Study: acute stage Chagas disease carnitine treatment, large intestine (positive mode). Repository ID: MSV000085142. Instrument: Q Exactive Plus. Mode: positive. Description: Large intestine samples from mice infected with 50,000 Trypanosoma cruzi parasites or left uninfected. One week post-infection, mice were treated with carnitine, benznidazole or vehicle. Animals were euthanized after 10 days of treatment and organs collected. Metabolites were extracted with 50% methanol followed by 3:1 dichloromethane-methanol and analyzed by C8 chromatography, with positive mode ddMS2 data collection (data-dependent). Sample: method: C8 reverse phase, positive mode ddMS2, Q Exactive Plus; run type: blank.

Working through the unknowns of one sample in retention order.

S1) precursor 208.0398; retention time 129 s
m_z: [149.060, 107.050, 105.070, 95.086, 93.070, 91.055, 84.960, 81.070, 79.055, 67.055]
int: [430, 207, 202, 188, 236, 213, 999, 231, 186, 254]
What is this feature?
Formula: undetermined. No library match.

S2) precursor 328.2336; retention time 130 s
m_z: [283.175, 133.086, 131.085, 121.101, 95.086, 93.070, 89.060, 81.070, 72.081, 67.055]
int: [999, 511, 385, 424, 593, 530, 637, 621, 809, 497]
label: ["C12H27O7+ (C2H7N lost)", "C6H13O3+ (C8H21NO4 lost)", "C10H11+ (C4H23NO7 lost)", "C9H13+", "C7H11+", "C7H9+", "C4H9O2+", "C6H9+", null, "C5H7+"]
What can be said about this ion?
Tentative composition C14H34NO7+. This spectrum alone may not be enough to confirm it.

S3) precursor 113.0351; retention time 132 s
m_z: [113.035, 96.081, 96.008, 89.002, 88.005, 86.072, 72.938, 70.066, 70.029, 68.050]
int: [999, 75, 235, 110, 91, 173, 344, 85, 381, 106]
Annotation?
Tentatively Uracil, O=c1cc[nH]c(=O)[nH]1 or a related isomer (C4H4N2O2, [M+H]+).

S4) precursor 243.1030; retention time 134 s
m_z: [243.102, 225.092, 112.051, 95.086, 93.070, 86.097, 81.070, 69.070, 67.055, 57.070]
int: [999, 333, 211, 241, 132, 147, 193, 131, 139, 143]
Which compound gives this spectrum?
Losses from the precursor: H2O to 225.092. Low-mass fragments fit 112.051 C4H6N3O+, 95.086 C7H11+, 93.070 C7H9+, 86.097 C5H12N+, 81.070 C6H9+, 69.070 C5H9+, 67.055 C5H7+, 57.070 C4H9+. Ranked ion formulas (unconfirmed): C8H15N6OS+ 0.44. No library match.

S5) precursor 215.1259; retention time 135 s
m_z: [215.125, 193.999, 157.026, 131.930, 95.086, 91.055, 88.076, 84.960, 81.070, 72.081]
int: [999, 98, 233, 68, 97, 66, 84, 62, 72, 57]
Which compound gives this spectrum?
Tentative composition C9H20NaO4+. This spectrum alone may not be enough to confirm it.

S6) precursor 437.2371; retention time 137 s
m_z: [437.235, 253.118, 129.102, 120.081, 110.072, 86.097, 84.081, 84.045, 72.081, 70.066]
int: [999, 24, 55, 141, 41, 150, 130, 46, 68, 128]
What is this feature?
Low-mass fragments fit 129.102 C6H13N2O+, 120.081 C8H10N+, 110.072 C5H8N3+, 86.097 C5H12N+, 84.081 C5H10N+, 84.045 C4H6NO+, 72.081 C4H10N+, 70.066 C4H8N+. Formula: undetermined. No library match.

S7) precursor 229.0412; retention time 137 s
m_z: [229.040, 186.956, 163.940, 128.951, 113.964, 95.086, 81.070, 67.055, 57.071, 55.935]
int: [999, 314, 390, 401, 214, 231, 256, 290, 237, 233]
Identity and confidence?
Formula: undetermined. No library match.

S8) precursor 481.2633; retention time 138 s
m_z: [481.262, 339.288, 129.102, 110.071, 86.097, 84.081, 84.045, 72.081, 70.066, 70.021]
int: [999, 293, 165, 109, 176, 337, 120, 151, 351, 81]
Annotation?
Low-mass fragments fit 129.102 C6H13N2O+, 110.071 C5H8N3+, 86.097 C5H12N+, 84.081 C5H10N+, 84.045 C4H6NO+, 72.081 C4H10N+, 70.066 C4H8N+. Formula: undetermined. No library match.

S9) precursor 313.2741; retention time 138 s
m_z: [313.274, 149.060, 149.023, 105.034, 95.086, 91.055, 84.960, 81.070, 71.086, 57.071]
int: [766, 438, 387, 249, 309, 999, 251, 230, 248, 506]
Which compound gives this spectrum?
Low-mass fragments fit 95.086 C7H11+, 91.055 C7H7+, 81.070 C6H9+, 71.086 C5H11+. Formula: undetermined. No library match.

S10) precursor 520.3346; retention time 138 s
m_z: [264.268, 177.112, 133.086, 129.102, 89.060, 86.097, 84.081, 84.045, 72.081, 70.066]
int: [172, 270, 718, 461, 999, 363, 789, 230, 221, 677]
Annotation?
Ranked ion formulas (unconfirmed): C23H46N5O8+ 0.66. Assuming C23H46N5O8+: main product ions: 177.112 C8H17O4+, 133.086 C6H13O3+, 129.102 C6H13N2O+, 89.060 C4H9O2+, 86.097 C5H12N+, 84.081 C5H10N+, 84.045 C4H6NO+, 72.081 C4H10N+, 70.066 C4H8N+. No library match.

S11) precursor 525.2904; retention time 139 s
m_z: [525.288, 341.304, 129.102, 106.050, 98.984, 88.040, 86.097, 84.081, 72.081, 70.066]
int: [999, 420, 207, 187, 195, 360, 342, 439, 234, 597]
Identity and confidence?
Low-mass fragments fit 129.102 C6H13N2O+, 106.050 C3H8NO3+, 88.040 C3H6NO2+, 86.097 C5H12N+, 84.081 C5H10N+, 72.081 C4H10N+, 70.066 C4H8N+. Formula: undetermined. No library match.

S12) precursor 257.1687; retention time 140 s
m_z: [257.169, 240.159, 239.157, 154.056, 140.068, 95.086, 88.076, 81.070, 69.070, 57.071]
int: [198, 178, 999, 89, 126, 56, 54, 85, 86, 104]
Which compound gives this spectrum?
Low-mass fragments fit 95.086 C7H11+, 88.076 C4H10NO+, 81.070 C6H9+, 69.070 C5H9+. Formula: undetermined. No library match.

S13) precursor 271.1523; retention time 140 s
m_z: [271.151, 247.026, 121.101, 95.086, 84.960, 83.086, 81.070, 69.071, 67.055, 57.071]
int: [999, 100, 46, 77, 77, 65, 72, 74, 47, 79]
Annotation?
Low-mass fragments fit 95.086 C7H11+, 83.086 C6H11+, 81.070 C6H9+, 69.071 C5H9+, 67.055 C5H7+, 57.071 C4H9+. Formula: undetermined. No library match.

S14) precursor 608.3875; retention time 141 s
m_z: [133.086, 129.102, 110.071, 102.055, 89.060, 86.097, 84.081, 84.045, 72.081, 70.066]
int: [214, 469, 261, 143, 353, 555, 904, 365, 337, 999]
label: ["C6H13O3+", null, null, null, "C4H9O2+", null, null, null, null, null]
What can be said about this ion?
Tentative composition C26H58NO14+.

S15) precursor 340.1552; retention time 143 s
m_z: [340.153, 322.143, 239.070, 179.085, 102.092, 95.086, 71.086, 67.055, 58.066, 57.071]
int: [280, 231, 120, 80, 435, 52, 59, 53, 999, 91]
label: ["C20H22NO4+ (precursor)", null, "C15H11O3+ (C5H11NO lost)", "C14H11+ (C6H11NO4 lost)", "C5H12NO+", "C7H11+", "C5H11+", "C5H7+", "C3H8N+", "C4H9+"]
Which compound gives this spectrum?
Tentative composition C20H22NO4+. This spectrum alone may not be enough to confirm it.
Structure candidates for C20H21NO4 [M+H]+, most likely first: 5-(9H-fluoren-9-ylmethoxycarbonylamino)pentanoic acid, O=C(O)CCCCNC(=O)OCC1c2ccccc2-c2ccccc21: 0.31; Fmoc-valine, CC(C)C(NC(=O)OCC1c2ccccc2-c2ccccc21)C(=O)O: 0.04; not listed: 0.65

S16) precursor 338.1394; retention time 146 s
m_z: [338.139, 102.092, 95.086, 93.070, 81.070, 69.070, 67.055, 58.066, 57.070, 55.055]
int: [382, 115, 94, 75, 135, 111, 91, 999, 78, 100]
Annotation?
Ranked ion formulas (unconfirmed): C20H20NO4+ 0.82. Assuming C20H20NO4+: main product ions: 102.092 C5H12NO+, 95.086 C7H11+, 93.070 C7H9+, 81.070 C6H9+, 69.070 C5H9+, 67.055 C5H7+, 58.066 C3H8N+, 57.070 C4H9+, 55.055 C4H7+. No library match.

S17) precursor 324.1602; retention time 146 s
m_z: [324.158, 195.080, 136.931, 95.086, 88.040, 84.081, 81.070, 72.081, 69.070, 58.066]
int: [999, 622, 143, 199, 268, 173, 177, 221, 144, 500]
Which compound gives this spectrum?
Low-mass fragments fit 95.086 C7H11+, 88.040 C3H6NO2+, 84.081 C5H10N+, 81.070 C6H9+, 72.081 C4H10N+, 69.070 C5H9+, 58.066 C3H8N+. Formula: undetermined. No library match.

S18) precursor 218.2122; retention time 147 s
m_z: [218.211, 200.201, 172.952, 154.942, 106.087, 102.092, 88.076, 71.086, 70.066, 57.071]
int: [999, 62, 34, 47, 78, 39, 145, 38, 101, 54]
label: ["C12H28NO2+ (precursor)", "C12H26NO+ (H2O lost)", null, null, "C4H12NO2+ (C8H16 lost)", "C5H12NO+ (C7H16O lost)", "C4H10NO+ (C8H18O lost)", "C5H11+ (C7H17NO2 lost)", "C4H8N+ (C8H20O2 lost)", "C4H9+ (C8H19NO2 lost)"]
What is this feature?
Tentatively 2-[2-hydroxyethyl(octyl)amino]ethanol, CCCCCCCCN(CCO)CCO (C12H27NO2, [M+H]+). Class: Organonitrogen compounds.
Structure candidates, most likely first: 2-[2-hydroxyethyl(octyl)amino]ethanol, CCCCCCCCN(CCO)CCO as [M+H]+: 0.55; Dodecanoic acid, CCCCCCCCCCCC(=O)O as [M+NH4]+: 0.07; not listed: 0.38

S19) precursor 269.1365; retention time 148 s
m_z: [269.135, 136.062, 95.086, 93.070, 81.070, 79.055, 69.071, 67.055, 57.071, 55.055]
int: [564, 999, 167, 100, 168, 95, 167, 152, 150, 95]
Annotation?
Low-mass fragments fit 136.062 C5H6N5+, 95.086 C7H11+, 93.070 C7H9+, 81.070 C6H9+, 79.055 C6H7+, 69.071 C5H9+, 67.055 C5H7+, 57.071 C4H9+. Ranked ion formulas (unconfirmed): C10H17N6O3+ 0.09. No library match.

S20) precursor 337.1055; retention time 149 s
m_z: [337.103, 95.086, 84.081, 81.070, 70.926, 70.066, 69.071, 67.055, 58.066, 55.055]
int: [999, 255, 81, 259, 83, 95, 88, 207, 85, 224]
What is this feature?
Low-mass fragments fit 95.086 C7H11+, 84.081 C5H10N+, 81.070 C6H9+, 69.071 C5H9+, 67.055 C5H7+, 58.066 C3H8N+, 55.055 C4H7+. Formula: undetermined. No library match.

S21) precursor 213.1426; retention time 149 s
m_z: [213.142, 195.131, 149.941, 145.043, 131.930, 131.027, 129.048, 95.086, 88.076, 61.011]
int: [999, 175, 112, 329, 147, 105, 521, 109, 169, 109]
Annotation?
Low-mass fragments fit 95.086 C7H11+. Formula: undetermined. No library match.

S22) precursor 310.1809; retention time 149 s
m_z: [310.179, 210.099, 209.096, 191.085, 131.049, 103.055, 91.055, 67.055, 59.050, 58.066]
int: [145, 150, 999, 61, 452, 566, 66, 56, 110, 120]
label: ["C20H24NO2+ (precursor)", null, "C15H13O+ (C5H11NO lost)", "C15H11+ (C5H13NO2 lost)", "C9H7O+ (C11H17NO lost)", "C8H7+", "C7H7+", "C5H7+", "C3H7O+", "C3H8N+"]
Best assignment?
Tentative composition C20H24NO2+. A better scan would help confirm this.

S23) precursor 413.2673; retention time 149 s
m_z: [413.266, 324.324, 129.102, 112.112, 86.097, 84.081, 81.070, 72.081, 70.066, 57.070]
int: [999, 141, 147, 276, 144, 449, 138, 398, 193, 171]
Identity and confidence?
Low-mass fragments fit 129.102 C6H13N2O+, 112.112 C7H14N+, 86.097 C5H12N+, 84.081 C5H10N+, 81.070 C6H9+, 72.081 C4H10N+, 70.066 C4H8N+, 57.070 C4H9+. Formula: undetermined. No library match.

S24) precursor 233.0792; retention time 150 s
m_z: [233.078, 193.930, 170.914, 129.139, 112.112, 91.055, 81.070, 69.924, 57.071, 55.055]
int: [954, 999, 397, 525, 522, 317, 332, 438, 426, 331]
label: ["C11H14NaO4+ (precursor)", null, null, null, null, "C7H7+ (C4H7NaO4 lost)", "C6H9+ (C5H5NaO4 lost)", null, "C4H9+ (C7H5NaO4 lost)", "C4H7+ (C7H7NaO4 lost)"]
What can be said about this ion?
Tentative composition C11H14NaO4+. This spectrum alone may not be enough to confirm it.

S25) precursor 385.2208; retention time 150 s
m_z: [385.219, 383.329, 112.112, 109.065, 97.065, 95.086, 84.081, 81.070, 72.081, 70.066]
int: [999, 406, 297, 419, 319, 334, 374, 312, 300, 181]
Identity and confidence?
Low-mass fragments fit 112.112 C7H14N+, 109.065 C7H9O+, 97.065 C6H9O+, 95.086 C7H11+, 84.081 C5H10N+, 81.070 C6H9+, 72.081 C4H10N+, 70.066 C4H8N+. Formula: undetermined. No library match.

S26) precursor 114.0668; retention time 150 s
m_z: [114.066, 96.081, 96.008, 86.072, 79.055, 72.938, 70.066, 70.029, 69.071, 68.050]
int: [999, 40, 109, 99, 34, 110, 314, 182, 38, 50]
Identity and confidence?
Ion C4H8N3O+, likely [M+H]+ of C4H7N3O; structure open.

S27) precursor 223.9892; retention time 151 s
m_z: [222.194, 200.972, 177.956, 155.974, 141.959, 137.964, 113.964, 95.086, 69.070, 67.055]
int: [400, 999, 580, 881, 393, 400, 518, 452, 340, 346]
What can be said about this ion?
Reads as inorganic or metal-containing ion. A better scan would help confirm this.

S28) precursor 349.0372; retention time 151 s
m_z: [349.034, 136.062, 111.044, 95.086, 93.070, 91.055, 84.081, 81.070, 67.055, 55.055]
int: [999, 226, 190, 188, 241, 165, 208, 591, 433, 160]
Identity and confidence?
Low-mass fragments fit 136.062 C5H6N5+, 111.044 C6H7O2+, 95.086 C7H11+, 93.070 C7H9+, 91.055 C7H7+, 84.081 C5H10N+, 81.070 C6H9+, 67.055 C5H7+, 55.055 C4H7+. Ranked ion formulas (unconfirmed): C10H14N4O6PS+ 0.09. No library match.

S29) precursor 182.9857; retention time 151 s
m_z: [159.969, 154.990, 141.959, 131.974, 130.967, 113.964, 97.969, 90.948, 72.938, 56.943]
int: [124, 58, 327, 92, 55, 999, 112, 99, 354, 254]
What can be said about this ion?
Reads as inorganic or metal-containing ion.

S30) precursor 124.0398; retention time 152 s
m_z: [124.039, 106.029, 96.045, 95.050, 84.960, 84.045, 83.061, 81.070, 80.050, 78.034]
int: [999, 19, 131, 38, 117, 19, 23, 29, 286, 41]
label: ["C6H6NO2+ (precursor)", "C6H4NO+ (H2O lost)", "C5H6NO+ (CO lost)", null, null, null, null, null, "C5H6N+ (CO2 lost)", "C5H4N+ (CH2O2 lost)"]
What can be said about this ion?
[M+H]+ of C6H5NO2; probably nicotinic acid, O=C(O)c1cccnc1 or a near isomer. Class: Pyridines and derivatives.
Structure candidates for C6H5NO2 [M+H]+, most likely first: nicotinic acid, O=C(O)c1cccnc1: 0.45; not listed: 0.55

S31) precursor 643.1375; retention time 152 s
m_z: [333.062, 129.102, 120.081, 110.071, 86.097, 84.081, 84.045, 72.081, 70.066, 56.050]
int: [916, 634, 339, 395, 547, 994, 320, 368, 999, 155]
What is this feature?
Low-mass fragments fit 129.102 C6H13N2O+, 120.081 C8H10N+, 110.071 C5H8N3+, 86.097 C5H12N+, 84.081 C5H10N+, 84.045 C4H6NO+, 72.081 C4H10N+, 70.066 C4H8N+. Formula: undetermined. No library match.

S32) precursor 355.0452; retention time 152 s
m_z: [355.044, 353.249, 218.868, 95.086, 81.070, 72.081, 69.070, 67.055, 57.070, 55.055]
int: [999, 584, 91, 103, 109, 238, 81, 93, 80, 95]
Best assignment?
Low-mass fragments fit 95.086 C7H11+, 81.070 C6H9+, 72.081 C4H10N+, 69.070 C5H9+, 67.055 C5H7+, 57.070 C4H9+, 55.055 C4H7+. Formula: undetermined. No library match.

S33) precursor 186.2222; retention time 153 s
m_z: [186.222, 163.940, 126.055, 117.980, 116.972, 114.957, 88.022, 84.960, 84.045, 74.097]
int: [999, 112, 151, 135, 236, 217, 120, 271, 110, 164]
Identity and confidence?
Tentative composition C12H28N+. A better scan would help confirm this. Much of the strong signal is not assigned to this ion.

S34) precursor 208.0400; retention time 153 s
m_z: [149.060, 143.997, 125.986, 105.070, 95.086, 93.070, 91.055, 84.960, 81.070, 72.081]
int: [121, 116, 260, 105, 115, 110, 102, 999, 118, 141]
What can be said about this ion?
Low-mass fragments fit 72.081 C4H10N+. Formula: undetermined. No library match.
